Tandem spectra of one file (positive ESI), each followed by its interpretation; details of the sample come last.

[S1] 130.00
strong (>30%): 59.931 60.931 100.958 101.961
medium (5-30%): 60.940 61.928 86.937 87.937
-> Reads as inorganic or metal-containing ion. (p = 0.80). Elutes at 1061 s.

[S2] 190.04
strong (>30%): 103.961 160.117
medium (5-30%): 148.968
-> Reads as inorganic or metal-containing ion. This scan alone may not settle the call. (p = 0.78). Elutes at 1060 s.

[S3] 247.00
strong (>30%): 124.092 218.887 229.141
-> Reads as inorganic or metal-containing ion. This scan alone may not settle the call. (p = 0.78). Elutes at 1062 s.

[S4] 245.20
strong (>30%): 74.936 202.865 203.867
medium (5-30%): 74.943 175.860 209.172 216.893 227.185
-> Reads as inorganic or metal-containing ion. (p = 0.80). Elutes at 1059 s.

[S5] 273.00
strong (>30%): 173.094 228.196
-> Reads as inorganic or metal-containing ion. This scan alone may not settle the call. (p = 0.78). Elutes at 1062 s.

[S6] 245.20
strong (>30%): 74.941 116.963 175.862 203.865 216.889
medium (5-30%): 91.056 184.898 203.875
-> Reads as inorganic or metal-containing ion. (p = 0.80). Elutes at 1062 s.

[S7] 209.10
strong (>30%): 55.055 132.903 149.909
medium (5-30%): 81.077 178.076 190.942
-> Reads as inorganic or metal-containing ion. This scan alone may not settle the call. (p = 0.78). Elutes at 1059 s.

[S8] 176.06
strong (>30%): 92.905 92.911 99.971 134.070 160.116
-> Reads as inorganic or metal-containing ion. This scan alone may not settle the call. (p = 0.78). Elutes at 1060 s.

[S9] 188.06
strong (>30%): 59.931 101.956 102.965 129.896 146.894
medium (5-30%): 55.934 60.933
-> Reads as inorganic or metal-containing ion. (p = 0.80). Elutes at 1060 s.

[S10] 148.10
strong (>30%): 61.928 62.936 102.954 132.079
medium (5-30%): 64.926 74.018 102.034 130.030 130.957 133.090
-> Reads as inorganic or metal-containing ion. This scan alone may not settle the call. (p = 0.78). Elutes at 1060 s.

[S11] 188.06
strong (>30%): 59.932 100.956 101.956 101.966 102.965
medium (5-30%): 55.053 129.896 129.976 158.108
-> Reads as inorganic or metal-containing ion. (p = 0.80). Elutes at 1062 s.

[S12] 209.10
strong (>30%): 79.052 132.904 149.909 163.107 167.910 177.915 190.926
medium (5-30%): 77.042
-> Reads as inorganic or metal-containing ion. This scan alone may not settle the call. (p = 0.78). Elutes at 1061 s.

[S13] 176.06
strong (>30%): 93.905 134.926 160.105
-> Reads as inorganic or metal-containing ion. This scan alone may not settle the call. (p = 0.78). Elutes at 1062 s.

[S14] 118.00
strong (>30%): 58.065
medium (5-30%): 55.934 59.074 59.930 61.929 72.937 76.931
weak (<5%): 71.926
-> Reads as inorganic or metal-containing ion. This scan alone may not settle the call. (p = 0.78). Elutes at 1061 s.

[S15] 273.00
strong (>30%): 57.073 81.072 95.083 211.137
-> Reads as inorganic or metal-containing ion. This scan alone may not settle the call. (p = 0.78). Elutes at 1059 s.

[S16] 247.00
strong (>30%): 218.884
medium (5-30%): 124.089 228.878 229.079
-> Reads as inorganic or metal-containing ion. This scan alone may not settle the call. (p = 0.78). Elutes at 1059 s.

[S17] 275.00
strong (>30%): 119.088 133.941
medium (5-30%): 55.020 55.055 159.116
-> Reads as inorganic or metal-containing ion. This scan alone may not settle the call. (p = 0.78). Elutes at 1059 s.

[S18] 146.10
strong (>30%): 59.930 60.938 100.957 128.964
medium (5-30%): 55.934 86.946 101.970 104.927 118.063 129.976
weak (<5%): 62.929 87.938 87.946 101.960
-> Reads as inorganic or metal-containing ion. (p = 0.80). Elutes at 1060 s.

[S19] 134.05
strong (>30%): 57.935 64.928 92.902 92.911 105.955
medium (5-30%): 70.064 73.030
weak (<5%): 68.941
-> Reads as inorganic or metal-containing ion. (p = 0.80). Elutes at 1060 s.

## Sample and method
Source: Mus musculus
MS platform: ABI Sciex 5600 TripleTOF
Preparation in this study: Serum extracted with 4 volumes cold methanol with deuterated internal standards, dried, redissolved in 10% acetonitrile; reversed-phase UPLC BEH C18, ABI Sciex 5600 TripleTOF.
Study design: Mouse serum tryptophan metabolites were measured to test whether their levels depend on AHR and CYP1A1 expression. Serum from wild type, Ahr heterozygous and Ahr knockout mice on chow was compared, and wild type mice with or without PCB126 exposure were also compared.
Sample: treatment: none (chow diet); genotype: Ahr heterozygous (Ahr+/-); material: serum; chromatography: Reversed phase; ACQUITY UPLC BEH C18 (100 x 2.1mm,1.7um)
Title: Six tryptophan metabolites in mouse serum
